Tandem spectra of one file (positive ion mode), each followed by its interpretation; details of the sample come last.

{"Id": "S1", "ParentMz": 379.2100, "data": [[81.0701,513,"C6H9+"],[129.0185,999,"C5H5O4+"],[137.0598,686,"C8H9O2+"],[157.1014,537,"C12H13+"],[171.1170,540,"C13H15+"],[213.1281,501,"C15H17O+"],[227.1071,580],[255.1389,510],[269.1537,614,"C18H21O2+"],[283.1693,539,"C19H23O2+ loss of C2H8O4"],[287.1643,503,"C18H23O3+ loss of C3H8O3"],[301.1794,729,"C19H25O3+ loss of C2H6O3"],[329.1752,598,"C20H25O4+ loss of CH6O2"],[347.1864,565,"C20H27O5+ loss of CH4O"]]}
Assignment: C21H31O6+; most likely C21H30O6 as [M+H]+. No structure assigned. A better scan would help confirm this. tR 9.2 min.

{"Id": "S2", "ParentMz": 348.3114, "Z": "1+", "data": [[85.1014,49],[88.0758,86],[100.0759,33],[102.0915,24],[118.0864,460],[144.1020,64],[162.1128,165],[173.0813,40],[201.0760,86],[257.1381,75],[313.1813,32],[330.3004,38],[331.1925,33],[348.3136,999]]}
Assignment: Formula candidates: C19H42NO4+ (64% of fragment height). Under C19H42NO4+: assigned ions: 330.3004 C19H40NO3+, 162.1128 C7H16NO3+, 144.1020 C7H14NO2+, 118.0864 C5H12NO2+, 102.0915 C5H12NO+, 100.0759 C5H10NO+, 88.0758 C4H10NO+, 85.1014 C6H13+. tR 9.4 min.

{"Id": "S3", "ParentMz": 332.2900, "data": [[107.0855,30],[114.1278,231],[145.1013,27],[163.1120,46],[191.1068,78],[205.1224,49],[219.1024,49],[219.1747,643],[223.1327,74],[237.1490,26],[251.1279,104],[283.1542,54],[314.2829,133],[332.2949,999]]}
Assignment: Small ions: 114.1278 C7H16N+. tR 9.5 min.

{"Id": "S4", "ParentMz": 513.2308, "Z": "1+", "data": [[99.0441,100,"C5H7O2+"],[209.0788,160,"C9H14NaO4+"],[213.0739,61,"C8H14NaO5+"],[223.0942,151,"C10H16NaO4+"],[227.0891,90,"C9H16NaO5+"],[309.1305,282,"C14H22NaO6+"],[313.1257,146,"C13H22NaO7+"],[323.1467,152,"C15H24NaO6+"],[327.1415,54,"C14H24NaO7+"],[409.1841,177,"C19H30NaO8+"],[413.2327,48],[427.2484,75],[445.2593,109],[513.2310,999,"C23H38NaO11+ (precursor)"]]}
Assignment: C23H38NaO11+; most likely C23H38O11 as [M+Na]+. No structure assigned. tR 9.5 min.

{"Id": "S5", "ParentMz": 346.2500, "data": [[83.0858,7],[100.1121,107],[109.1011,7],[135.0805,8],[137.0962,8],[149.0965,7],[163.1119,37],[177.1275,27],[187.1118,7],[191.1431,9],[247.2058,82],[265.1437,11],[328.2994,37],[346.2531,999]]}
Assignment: Small ions: 163.1119 C11H15O+, 149.0965 C10H13O+, 137.0962 C9H13O+, 135.0805 C9H11O+, 109.1011 C8H13+, 100.1121 C6H14N+, 83.0858 C6H11+. tR 9.9 min.

{"Id": "S6", "ParentMz": 309.2058, "Z": "1+", "data": [[85.0286,976,"C4H5O2+"],[87.0442,139,"C4H7O2+"],[115.0391,939,"C5H7O3+"],[133.1012,98,"C10H13+"],[161.0963,126,"C11H13O+"],[165.0549,113,"C9H9O3+"],[175.1119,362,"C12H15O+"],[193.1225,177,"C12H17O2+"],[203.1067,146],[221.1176,999,"C13H17O3+ loss of C5H12O"],[249.1850,294,"C16H25O2+ loss of C2H4O2"],[253.1436,179,"C14H21O4+ loss of C4H8"],[277.1800,56,"C17H25O3+ loss of CH4O"],[309.2054,112,"C18H29O4+ (precursor)"]]}
Assignment: C18H29O4+; most likely C18H28O4 as [M+H]+. No structure assigned. tR 10.3 min.

{"Id": "S7", "ParentMz": 361.2354, "Z": "1+", "data": [[81.0701,169,"C6H9+"],[95.0856,183,"C7H11+"],[105.0336,556,"C7H5O+"],[106.0369,303],[129.0184,857,"C5H5O4+"],[143.0341,303,"C6H7O4+"],[157.0134,195],[163.0755,961,"C10H11O2+"],[164.0789,995],[171.0291,193],[185.0810,517,"C9H13O4+"],[280.1413,210],[329.2120,193],[361.2357,999,"C20H34NaO4+ (precursor)"]]}
Assignment: Best ion formula, uncertain: C20H34NaO4+. tR 10.4 min.

{"Id": "S8", "ParentMz": 225.0913, "Z": "1+", "data": [[81.0702,22],[95.0856,33],[100.1123,36],[105.0336,999,"C7H5O+ benzoyl"],[109.1013,32],[123.1170,24],[137.0963,34],[147.0442,246,"C9H7O2+ (*C(=O)CC(=O)c1ccccc1)"],[169.1227,69],[225.0915,417,"C15H13O2+ (precursor)"]]}
Assignment: [M+H]+ of C15H12O2, probably Dibenzoylmethane, O=C(CC(=O)c1ccccc1)c1ccccc1. tR 10.5 min.
Structure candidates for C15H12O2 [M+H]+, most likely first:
- Dibenzoylmethane, O=C(CC(=O)c1ccccc1)c1ccccc1 75%
- other 25%

{"Id": "S9", "ParentMz": 942.6400, "data": [[85.1015,185,"C6H13+"],[87.0442,439,"C4H7O2+"],[89.0599,999,"C4H9O2+"],[121.0649,127,"C8H9O+"],[129.0182,74,"C5H5O4+"],[131.0704,96,"C6H11O3+"],[133.0861,612,"C6H13O3+"],[147.0808,119,"C10H11O+"],[149.0960,75,"C10H13O+"],[175.0966,61,"C8H15O4+"],[177.1125,137,"C8H17O4+"],[185.0806,97,"C9H13O4+"],[247.2065,213,"C17H27O+"],[291.2319,218,"C19H31O2+"]]}
Assignment: [M+NH4]+ of C47H88O17; a weak lead is CCCCCCCCCc1ccc(OCCOCCOCCOCCOCCOCCOCCOCCOCCOCCOCCOCCOCCOCCOCCOCCO)cc1 or something close to it. tR 10.5 min.
Structure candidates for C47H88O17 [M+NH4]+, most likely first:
- CCCCCCCCCc1ccc(OCCOCCOCCOCCOCCOCCOCCOCCOCCOCCOCCOCCOCCOCCOCCOCCO)cc1 37%
- CCCCCCC(C)(C)c1ccc(OCCOCCOCCOCCOCCOCCOCCOCCOCCOCCOCCOCCOCCOCCOCCOCCO)cc1 7%
- CCCCCC(C)(CC)c1ccc(OCCOCCOCCOCCOCCOCCOCCOCCOCCOCCOCCOCCOCCOCCOCCOCCO)cc1 6%
- CCCC(C)(CC(C)C)c1ccc(OCCOCCOCCOCCOCCOCCOCCOCCOCCOCCOCCOCCOCCOCCOCCOCCO)cc1 6%
- other 44%

{"Id": "S10", "ParentMz": 397.1663, "Z": "1+", "data": [[81.0700,12,"C6H9+"],[93.0700,6,"C7H9+"],[95.0857,14,"C7H11+"],[107.0857,7,"C8H11+"],[109.1014,11,"C8H13+"],[123.1165,7],[338.1524,17,"C22H18N4+•"],[352.1684,21,"C23H20N4+•"],[353.1765,128,"C23H21N4+ loss of CO2"],[361.1454,6,"C24H17N4+ loss of 2 H2O"],[379.1559,8,"C24H19N4O+ loss of H2O"],[379.3030,27],[382.1422,9],[397.1664,999,"C24H21N4O2+ (precursor)"]]}
Assignment: C24H21N4O2+; most likely C24H20N4O2 as [M+H]+. No structure assigned. tR 10.9 min.

{"Id": "S11", "ParentMz": 878.6422, "Z": "1+", "data": [[83.0856,30],[85.1013,170,"C6H13+"],[87.0443,159,"C4H7O2+"],[89.0599,999,"C4H9O2+"],[97.1011,35],[111.1170,48,"C8H15+"],[117.0910,135,"C6H13O2+"],[131.0704,44,"C6H11O3+"],[133.0861,525,"C6H13O3+"],[177.1123,165,"C8H17O4+"],[221.1385,43,"C10H21O5+"],[271.2643,38],[878.6343,34,"C43H92NO16+ (precursor)"]]}
Assignment: [M+NH4]+ of C43H88O16; a weak lead is CCCCCCCCCCCCCOCCOCCOCCOCCOCCOCCOCCOCCOCCOCCOCCOCCOCCOCCOCCO or something close to it. Class: Organooxygen compounds. tR 11.0 min.
Structure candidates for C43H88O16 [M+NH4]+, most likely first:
- CCCCCCCCCCCCCOCCOCCOCCOCCOCCOCCOCCOCCOCCOCCOCCOCCOCCOCCOCCO 14%
- other 86%

{"Id": "S12", "ParentMz": 584.4377, "Z": "1+", "data": [[85.1014,291,"C6H13+"],[89.0599,673,"C4H9O2+"],[95.0854,78,"C7H11+"],[105.0699,58,"C8H9+"],[109.1013,79,"C8H13+"],[117.0548,999,"C5H9O3+"],[121.1012,71,"C9H13+"],[133.0861,362,"C6H13O3+"],[133.1014,75,"C10H13+"],[135.0806,57,"C9H11O+"],[161.0807,62,"C7H13O4+"],[177.1130,64,"C8H17O4+"],[233.0813,197,"C13H13O4+"],[584.4409,84,"C29H62NO10+ (precursor)"]]}
Assignment: [M+NH4]+ of C29H58O10; a weak lead is CCCCCCCCCCCCOCCOCCOCCOCCOCCOCCOCCOCC(=O)OC or something close to it. Class: Carboxylic acids and derivatives. tR 11.1 min.
Structure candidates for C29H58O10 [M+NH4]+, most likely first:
- CCCCCCCCCCCCOCCOCCOCCOCCOCCOCCOCCOCC(=O)OC 57%
- other 43%

{"Id": "S13", "ParentMz": 510.4005, "Z": "1+", "data": [[85.1015,129,"C6H13+"],[87.0441,30],[89.0599,406,"C4H9O2+"],[97.1013,43,"C7H13+"],[103.0752,32],[111.1172,52,"C8H15+"],[117.0548,999,"C5H9O3+"],[133.0860,196,"C6H13O3+"],[157.0864,34],[161.0813,85,"C7H13O4+"],[177.1130,64,"C8H17O4+"],[283.1763,38],[311.1702,60,"C13H27O8+"],[479.3931,48]]}
Assignment: [M+NH4]+ of C26H52O8; a weak lead is CCCCCCCCCCCCCOCCOCCOCCOCCOCCOCC(=O)OC or something close to it. Class: Carboxylic acids and derivatives. tR 11.3 min.
Structure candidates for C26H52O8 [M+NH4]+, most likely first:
- CCCCCCCCCCCCCOCCOCCOCCOCCOCCOCC(=O)OC 52%
- other 48%

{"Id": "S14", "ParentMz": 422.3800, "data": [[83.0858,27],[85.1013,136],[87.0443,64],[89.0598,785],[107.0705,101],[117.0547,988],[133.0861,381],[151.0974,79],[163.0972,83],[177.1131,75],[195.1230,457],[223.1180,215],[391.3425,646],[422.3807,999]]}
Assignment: Small ions: 133.0861 C6H13O3+, 117.0547 C5H9O3+, 107.0705 C4H11O3+, 89.0598 C4H9O2+, 87.0443 C4H7O2+, 85.1013 C6H13+. Commonly read as 133.0861 (polyethylene glycol unit), 89.0598 (polyethylene glycol unit), though other structures fit. tR 11.3 min.

{"Id": "S15", "ParentMz": 378.3223, "Z": "1+", "data": [[85.1014,47,"C6H13+"],[87.0443,70,"C4H7O2+"],[89.0599,74],[103.0391,28],[103.0754,52,"C5H11O2+"],[107.0704,41,"C4H11O3+"],[114.0550,35],[117.0548,999,"C5H9O3+"],[119.0704,53,"C5H11O3+"],[129.0184,54],[151.0969,27],[179.0917,183,"C7H15O5+"],[185.0810,42],[337.2563,81]]}
Assignment: [M+NH4]+ of C20H40O5; a weak lead is methyl 2-[2-(2-tridecoxyethoxy)ethoxy]acetate, CCCCCCCCCCCCCOCCOCCOCC(=O)OC or something close to it. tR 11.4 min.
Structure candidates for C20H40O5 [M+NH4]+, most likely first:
- methyl 2-[2-(2-tridecoxyethoxy)ethoxy]acetate, CCCCCCCCCCCCCOCCOCCOCC(=O)OC 54%
- other 46%

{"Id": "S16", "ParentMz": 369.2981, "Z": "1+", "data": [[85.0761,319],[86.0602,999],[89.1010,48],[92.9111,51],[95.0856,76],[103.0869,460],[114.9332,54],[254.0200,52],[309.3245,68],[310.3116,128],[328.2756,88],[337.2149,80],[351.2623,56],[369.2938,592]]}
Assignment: Ion formula C20H42NaO4+; adduct and structure open. This ion alone may not settle the call. tR 11.4 min.

{"Id": "S17", "ParentMz": 554.3693, "Z": "1+", "data": [[81.0701,187,"C6H9+"],[85.1012,93,"C6H13+"],[89.0599,426],[95.0857,308,"C7H11+"],[97.0648,85,"C6H9O+"],[97.1015,89,"C7H13+"],[107.0850,102,"C8H11+"],[109.1011,163,"C8H13+"],[133.0864,321],[177.1119,140],[276.2318,210,"C18H30NO+"],[314.1597,164,"C15H24NO6+"],[316.1758,181,"C15H26NO6+"],[522.3441,999,"C29H48NO7+ loss of CH4O"]]}
Assignment: C30H52NO8+; most likely C30H51NO8 as [M+H]+. No structure assigned. Class: Peptidomimetics. tR 11.4 min.

{"Id": "S18", "ParentMz": 456.3691, "Z": "1+", "data": [[81.0702,85,"C6H9+"],[83.0861,53,"C6H11+"],[93.0699,60,"C7H9+"],[95.0855,174,"C7H11+"],[107.0855,153,"C8H11+"],[109.1014,155,"C8H13+"],[111.1170,999,"C8H15+"],[133.1014,61,"C10H13+"],[153.0911,54,"C9H13O2+"],[167.1055,70],[177.0906,51,"C11H13O2+"],[177.1631,50,"C13H21+"],[199.1694,639,"C12H23O2+"],[223.1698,162,"C14H23O2+"]]}
Assignment: Best ion formula, uncertain: C26H50NO5+. tR 11.5 min.

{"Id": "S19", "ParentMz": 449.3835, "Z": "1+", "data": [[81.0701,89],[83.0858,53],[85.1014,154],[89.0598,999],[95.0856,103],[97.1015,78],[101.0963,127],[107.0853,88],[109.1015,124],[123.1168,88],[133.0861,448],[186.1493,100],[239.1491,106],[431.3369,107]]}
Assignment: Formula candidates: C25H53O6+ (82% of fragment height). The first would be C25H52O6 as [M+H]+. Under C25H53O6+: assigned ions: 239.1491 C10H23O6+, 123.1168 C9H15+, 109.1015 C8H13+, 107.0853 C8H11+, 101.0963 C6H13O+, 97.1015 C7H13+, 95.0856 C7H11+, 85.1014 C6H13+, 83.0858 C6H11+, 81.0701 C6H9+. tR 11.6 min.

{"Id": "S20", "ParentMz": 876.6635, "Z": "1+", "data": [[83.0858,50,"C6H11+"],[85.1012,161,"C6H13+"],[86.1046,28],[87.0442,149,"C4H7O2+"],[89.0599,999,"C4H9O2+"],[97.1012,44,"C7H13+"],[110.8966,27],[133.0861,539,"C6H13O3+"],[177.1126,204,"C8H17O4+"],[278.2710,35],[588.6536,30]]}
Assignment: [M+NH4]+ of C44H90O15; a weak lead is CCCCCCCCCCCCCCCCOCCOCCOCCOCCOCCOCCOCCOCCOCCOCCOCCOCCOCCOCCO or something close to it. Class: Organooxygen compounds. tR 11.7 min.
Structure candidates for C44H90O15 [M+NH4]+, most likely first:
- CCCCCCCCCCCCCCCCOCCOCCOCCOCCOCCOCCOCCOCCOCCOCCOCCOCCOCCOCCO 43%
- other 57%

{"Id": "S21", "ParentMz": 832.6370, "Z": "1+", "data": [[83.0856,48,"C6H11+"],[85.1014,147,"C6H13+"],[87.0443,130,"C4H7O2+"],[89.0599,999,"C4H9O2+"],[97.1013,46,"C7H13+"],[111.1168,26],[117.0909,97,"C6H13O2+"],[131.0704,44,"C6H11O3+"],[133.0861,530,"C6H13O3+"],[177.1127,140,"C8H17O4+"],[313.3107,25],[447.3463,55,"C28H47O4+"],[832.6279,20,"C42H90NO14+ (precursor)"]]}
Assignment: [M+NH4]+ of C42H86O14; a weak lead is CCCCCCCCCCCCCCCCOCCOCCOCCOCCOCCOCCOCCOCCOCCOCCOCCOCCOCCO or something close to it. Class: Organooxygen compounds. tR 11.7 min.

{"Id": "S22", "ParentMz": 962.7365, "Z": "1+", "data": [[101.0962,64,"C6H13O+"],[115.1119,630,"C7H15O+"],[117.0912,474,"C6H13O2+"],[159.1380,49,"C9H19O2+"],[173.1539,999,"C10H21O2+"],[175.1331,58,"C9H19O3+"],[231.1964,65,"C13H27O3+"],[233.1742,42,"C12H25O4+"],[430.7714,37],[447.3462,126,"C28H47O4+"],[579.6184,40],[688.8599,41],[766.2234,31],[806.4555,34]]}
Assignment: Best ion formula, uncertain: C49H104NO16+. tR 11.9 min.
Structure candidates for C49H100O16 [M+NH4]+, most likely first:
- CCCCOCC(C)OCC(C)OCC(C)OCC(C)OCC(C)OCC(C)OCC(C)OCC(C)OCC(C)OCC(C)OCC(C)OCC(C)OCC(C)OCC(C)OCC(C)O (in silico) 13%
- other 87%

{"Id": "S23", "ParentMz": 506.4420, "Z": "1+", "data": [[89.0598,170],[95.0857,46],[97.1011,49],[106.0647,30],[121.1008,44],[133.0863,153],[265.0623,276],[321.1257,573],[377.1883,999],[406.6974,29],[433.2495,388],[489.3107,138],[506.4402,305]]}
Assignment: Ion formula C28H60NO6+; adduct and structure open. This ion alone may not settle the call. Much of the strong signal is not assigned to this ion. tR 11.9 min.

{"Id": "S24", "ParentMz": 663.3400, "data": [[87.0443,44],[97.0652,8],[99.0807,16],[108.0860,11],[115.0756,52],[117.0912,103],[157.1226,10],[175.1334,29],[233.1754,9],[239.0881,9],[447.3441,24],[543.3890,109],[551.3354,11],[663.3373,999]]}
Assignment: Small ions: 157.1226 C9H17O2+, 117.0912 C6H13O2+, 115.0756 C6H11O2+, 99.0807 C6H11O+, 97.0652 C6H9O+, 87.0443 C4H7O2+. tR 12.0 min.

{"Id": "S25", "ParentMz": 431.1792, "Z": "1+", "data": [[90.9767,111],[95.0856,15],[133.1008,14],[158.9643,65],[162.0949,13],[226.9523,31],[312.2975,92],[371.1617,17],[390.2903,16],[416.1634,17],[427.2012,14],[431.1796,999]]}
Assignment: Small ions: 133.1008 C10H13+, 95.0856 C7H11+. tR 12.1 min.

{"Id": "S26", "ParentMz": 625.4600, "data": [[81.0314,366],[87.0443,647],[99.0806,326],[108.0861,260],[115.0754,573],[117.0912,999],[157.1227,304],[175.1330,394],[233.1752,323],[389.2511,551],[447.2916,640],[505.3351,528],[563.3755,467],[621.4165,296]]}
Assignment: Small ions: 157.1227 C9H17O2+, 117.0912 C6H13O2+, 115.0754 C6H11O2+, 99.0806 C6H11O+, 87.0443 C4H7O2+. tR 12.7 min.

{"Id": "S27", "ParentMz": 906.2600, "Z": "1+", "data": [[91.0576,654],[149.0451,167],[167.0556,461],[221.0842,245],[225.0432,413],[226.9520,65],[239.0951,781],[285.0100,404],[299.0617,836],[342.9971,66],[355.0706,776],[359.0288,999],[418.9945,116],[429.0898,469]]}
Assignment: Likely siloxane background ion. tR 12.9 min.

{"Id": "S28", "ParentMz": 593.5988, "Z": "1+", "data": [[309.3264,328,"C20H41N2+"],[310.3104,999,"C20H40NO+"],[327.3374,227,"C20H43N2O+"],[593.5944,87,"C38H77N2O2+ (precursor)"]]}
Assignment: [M+H]+ of C38H76N2O2; probably CCCCCCCCCCCCCCCCCC(=O)NCCNC(=O)CCCCCCCCCCCCCCCCC or a near isomer. Class: Fatty Acyls. tR 13.0 min.
Structure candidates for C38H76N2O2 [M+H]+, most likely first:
- CCCCCCCCCCCCCCCCCC(=O)NCCNC(=O)CCCCCCCCCCCCCCCCC 75%
- other 25%

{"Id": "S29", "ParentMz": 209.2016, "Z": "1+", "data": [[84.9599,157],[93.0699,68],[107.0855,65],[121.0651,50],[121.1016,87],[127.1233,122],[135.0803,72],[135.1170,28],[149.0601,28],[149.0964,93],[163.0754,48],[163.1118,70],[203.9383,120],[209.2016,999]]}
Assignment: Best ion formula, uncertain: C13H25N2+. The call may need more than this one scan. tR 13.7 min.

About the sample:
Organism listed for the study: Coral reef
Material: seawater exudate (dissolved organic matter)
Setting: coral reef, Mo'orea (mesocosm incubation)
Title: IIN - Coral Reef Metabolites Moorea
MassIVE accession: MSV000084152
